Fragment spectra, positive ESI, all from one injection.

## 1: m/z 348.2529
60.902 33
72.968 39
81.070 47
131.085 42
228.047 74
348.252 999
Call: Ion formula C21H34NO3+; adduct and structure open. Retention 263 s.

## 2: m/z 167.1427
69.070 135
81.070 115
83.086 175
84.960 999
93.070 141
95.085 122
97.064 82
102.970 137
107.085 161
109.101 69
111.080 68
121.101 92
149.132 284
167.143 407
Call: Ion formula C11H19O+; adduct and structure open. Retention 266 s.

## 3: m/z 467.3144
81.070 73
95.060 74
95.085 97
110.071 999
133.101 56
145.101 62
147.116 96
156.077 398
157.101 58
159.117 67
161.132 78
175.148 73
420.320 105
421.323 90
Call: Tentative composition C30H43O4+. A better scan would help confirm this. Retention 268 s.

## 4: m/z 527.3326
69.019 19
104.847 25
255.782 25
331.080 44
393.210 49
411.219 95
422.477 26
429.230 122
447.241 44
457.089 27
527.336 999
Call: Tentative composition C30H48NaO6+. A better scan would help confirm this. Retention 269 s.

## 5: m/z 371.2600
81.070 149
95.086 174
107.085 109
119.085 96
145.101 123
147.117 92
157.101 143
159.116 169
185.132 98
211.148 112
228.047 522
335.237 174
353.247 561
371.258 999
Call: By mass alone: 159.116 C12H15+, 157.101 C12H13+, 147.117 C11H15+, 145.101 C11H13+, 119.085 C9H11+, 107.085 C8H11+, 95.086 C7H11+, 81.070 C6H9+. Formula: undetermined. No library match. Retention 265 s.

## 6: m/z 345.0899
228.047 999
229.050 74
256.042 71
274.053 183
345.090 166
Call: Likely formula C17H16N2O4S ([M+H]+, ion C17H17N2O4S+). A better scan would help confirm this. Retention 266 s.
Fragment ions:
- m/z 228.047 C13H10NOS+
- m/z 256.042 C14H10NO2S+ (C3H7NO2 lost)
- m/z 274.053 C14H12NO3S+ (C3H5NO lost)
- m/z 345.090 C17H17N2O4S+ (precursor)

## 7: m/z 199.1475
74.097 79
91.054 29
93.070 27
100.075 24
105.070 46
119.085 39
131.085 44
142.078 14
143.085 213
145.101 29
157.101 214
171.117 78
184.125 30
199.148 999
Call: Tentative composition C15H19+. Retention 271 s.
Fragment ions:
- m/z 91.054 C7H7+
- m/z 93.070 C7H9+
- m/z 105.070 C8H9+ (C7H10 lost)
- m/z 119.085 C9H11+ (C6H8 lost)
- m/z 131.085 C10H11+ (C5H8 lost)
- m/z 143.085 C11H11+ (C4H8 lost)
- m/z 145.101 C11H13+ (C4H6 lost)
- m/z 157.101 C12H13+ (C3H6 lost)
- m/z 171.117 C13H15+ (C2H4 lost)
- m/z 184.125 C14H16+•
- m/z 199.148 C15H19+ (precursor)

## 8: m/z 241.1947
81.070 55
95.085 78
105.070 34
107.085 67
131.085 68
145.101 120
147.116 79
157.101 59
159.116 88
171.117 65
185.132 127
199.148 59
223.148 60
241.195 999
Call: Likely formula C18H28O2 ([M+H-2H2O]+, ion C18H25+). Retention 272 s.
Fragment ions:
- m/z 81.070 C6H9+
- m/z 95.085 C7H11+
- m/z 105.070 C8H9+
- m/z 107.085 C8H11+
- m/z 131.085 C10H11+
- m/z 145.101 C11H13+ (C7H12 lost)
- m/z 147.116 C11H15+ (C7H10 lost)
- m/z 157.101 C12H13+ (C6H12 lost)
- m/z 159.116 C12H15+ (C6H10 lost)
- m/z 171.117 C13H15+ (C5H10 lost)
- m/z 185.132 C14H17+ (C4H8 lost)
- m/z 199.148 C15H19+ (C3H6 lost)
- m/z 241.195 C18H25+ (precursor)
Candidates, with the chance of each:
- 19 norandrosterone, CC12CCC3C4CCC(O)CC4CCC3C1CCC2=O as [M+H-2H2O]+ (0.26)
- CC1=C2CCC3C4=C(CCC3C2CC1)CC(O)CC4 as [M+H-H2O]+ (0.08)
- CC12CCC3C4=C(CCCC4)CCC3C1CCC2=O as [M+H-H2O]+ (0.03)
- none of these (0.63)

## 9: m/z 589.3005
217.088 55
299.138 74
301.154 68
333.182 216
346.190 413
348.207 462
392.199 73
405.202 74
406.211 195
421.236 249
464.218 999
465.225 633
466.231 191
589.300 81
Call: Likely formula C33H40N4O6 ([M+H]+, ion C33H41N4O6+). Class: Tetrapyrroles and derivatives. Retention 261 s.
Fragment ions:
- m/z 299.138 C17H19N2O3+
- m/z 301.154 C17H21N2O3+
- m/z 333.182 C21H23N3O+•
- m/z 346.190 C22H24N3O+
- m/z 348.207 C22H26N3O+
- m/z 405.202 C21H29N2O6+
- m/z 406.211 C24H28N3O3+
- m/z 421.236 C27H33O4+
- m/z 464.218 C26H30N3O5+
- m/z 466.231 C26H32N3O5+
- m/z 589.300 C33H41N4O6+ (precursor)
Candidates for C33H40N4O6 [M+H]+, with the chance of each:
- CC=C1C(=CC2=NC(=Cc3[nH]c(CC4NC(=O)C(CC)=C4C)c(C)c3CCC(=O)O)C(CCC(=O)O)=C2C)NC(=O)C1C (in silico) (0.13)
- none of these (0.87)

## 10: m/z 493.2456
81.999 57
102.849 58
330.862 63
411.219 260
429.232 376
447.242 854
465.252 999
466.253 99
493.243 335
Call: Losses from the precursor: CO to 465.252. Candidate ion formulas, none certain: C23H41O9S+, score 0.19; C32H33N2O3+, score 0.17. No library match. Retention 271 s.

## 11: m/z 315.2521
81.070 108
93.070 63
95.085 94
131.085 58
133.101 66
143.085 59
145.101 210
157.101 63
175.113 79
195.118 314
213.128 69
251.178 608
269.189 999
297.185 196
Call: Tentative composition C18H35O4+. This ion alone may not settle the call. Much of the strong signal is not assigned to this ion. Retention 262 s.

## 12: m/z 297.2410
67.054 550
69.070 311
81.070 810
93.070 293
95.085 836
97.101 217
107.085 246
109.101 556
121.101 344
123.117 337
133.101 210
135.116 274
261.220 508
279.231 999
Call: Tentatively the lipid FA 18:1;O2 (C18H34O4, [M+H-H2O]+). Retention 261 s.
Fragment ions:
- m/z 67.054 C5H7+
- m/z 69.070 C5H9+
- m/z 81.070 C6H9+
- m/z 93.070 C7H9+
- m/z 95.085 C7H11+
- m/z 97.101 C7H13+
- m/z 107.085 C8H11+
- m/z 109.101 C8H13+
- m/z 121.101 C9H13+
- m/z 123.117 C9H15+
- m/z 133.101 C10H13+
- m/z 135.116 C10H15+
- m/z 261.220 C18H29O+ (2 H2O lost)
- m/z 279.231 C18H31O2+ (H2O lost)

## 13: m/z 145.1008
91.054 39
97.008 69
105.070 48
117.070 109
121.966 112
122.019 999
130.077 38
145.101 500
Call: Ion formula C11H13+; adduct and structure open. Much of the strong signal is not assigned to this ion. Retention 261 s.

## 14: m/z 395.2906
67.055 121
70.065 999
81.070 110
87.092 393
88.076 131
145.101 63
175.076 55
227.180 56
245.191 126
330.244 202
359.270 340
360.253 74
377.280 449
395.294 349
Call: Likely formula C22H38N2O4 ([M+H]+, ion C22H39N2O4+). Retention 269 s.
Fragment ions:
- m/z 67.055 C5H7+
- m/z 70.065 C4H8N+
- m/z 81.070 C6H9+
- m/z 87.092 C4H11N2+
- m/z 88.076 C4H10NO+
- m/z 145.101 C11H13+
- m/z 175.076 C11H11O2+
- m/z 245.191 C17H25O+
- m/z 330.244 C21H32NO2+ (CH7NO2 lost)
- m/z 359.270 C22H35N2O2+ (2 H2O lost)
- m/z 360.253 C22H34NO3+ (H2O + NH3 lost)
- m/z 377.280 C22H37N2O3+ (H2O lost)
- m/z 395.294 C22H39N2O4+ (precursor)

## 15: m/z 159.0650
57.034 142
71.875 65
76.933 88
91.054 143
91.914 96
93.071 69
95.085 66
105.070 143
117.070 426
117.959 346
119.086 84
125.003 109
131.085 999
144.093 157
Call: Tentative composition C7H11O4+. A better scan would help confirm this. Retention 268 s.

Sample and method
Source: Mus musculus
Acquired on: Q Exactive
This injection: latitude and longitude as deposited: 42.06 N, 87.67 W; strain: C57BL/6N; treatment: MV; method: C18 reverse phase, positive mode, Q Exactive; sleep: ad libitum; extract: methanol-water (1:1); time: pre sleep deprivation; material: stool
Dataset: ONR Primary - Stool
Repository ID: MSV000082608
